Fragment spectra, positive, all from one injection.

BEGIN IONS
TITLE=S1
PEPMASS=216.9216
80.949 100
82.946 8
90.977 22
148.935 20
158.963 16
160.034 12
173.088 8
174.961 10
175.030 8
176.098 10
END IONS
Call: Probably not a sample metabolite as such: salt cluster ion, C2O2ClF3Na3+. A better scan would help confirm this. Retention 829 s.

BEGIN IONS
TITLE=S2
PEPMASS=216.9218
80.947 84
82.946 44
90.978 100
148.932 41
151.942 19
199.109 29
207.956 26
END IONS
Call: Probably not a sample metabolite as such: salt cluster ion, C2O2ClF3Na3+. A better scan would help confirm this. Retention 830 s.

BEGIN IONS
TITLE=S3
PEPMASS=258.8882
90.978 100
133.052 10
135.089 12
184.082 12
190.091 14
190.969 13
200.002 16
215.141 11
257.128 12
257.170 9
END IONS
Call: Probably not a sample metabolite as such: salt cluster ion, CH5O4Cl2Na3K+. A better scan would help confirm this. Retention 831 s.

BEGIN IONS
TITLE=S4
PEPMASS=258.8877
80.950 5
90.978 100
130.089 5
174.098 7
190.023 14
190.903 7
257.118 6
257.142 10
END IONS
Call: Probably not a sample metabolite as such: salt cluster ion, CH5O4Cl2Na3K+. A better scan would help confirm this. Retention 832 s.

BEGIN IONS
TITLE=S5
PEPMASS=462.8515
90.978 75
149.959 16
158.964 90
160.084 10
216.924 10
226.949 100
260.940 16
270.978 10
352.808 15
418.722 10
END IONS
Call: Reads as inorganic or metal-containing ion. Retention 836 s.

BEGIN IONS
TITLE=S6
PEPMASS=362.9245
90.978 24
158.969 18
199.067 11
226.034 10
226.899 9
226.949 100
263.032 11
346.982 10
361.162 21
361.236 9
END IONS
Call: Reads as inorganic or metal-containing ion. A better scan would help confirm this. Retention 837 s.

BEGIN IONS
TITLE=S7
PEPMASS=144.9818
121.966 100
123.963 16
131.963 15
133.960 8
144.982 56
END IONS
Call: Reads as inorganic or metal-containing ion. Retention 838 s.

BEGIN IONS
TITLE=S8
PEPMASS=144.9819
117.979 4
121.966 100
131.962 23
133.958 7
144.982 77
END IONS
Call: Reads as inorganic or metal-containing ion. Retention 839 s.

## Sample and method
MS platform: maXis
This injection: run type: blank; method: reverse phase C18, ESI positive, maXis Impact HD
Dataset: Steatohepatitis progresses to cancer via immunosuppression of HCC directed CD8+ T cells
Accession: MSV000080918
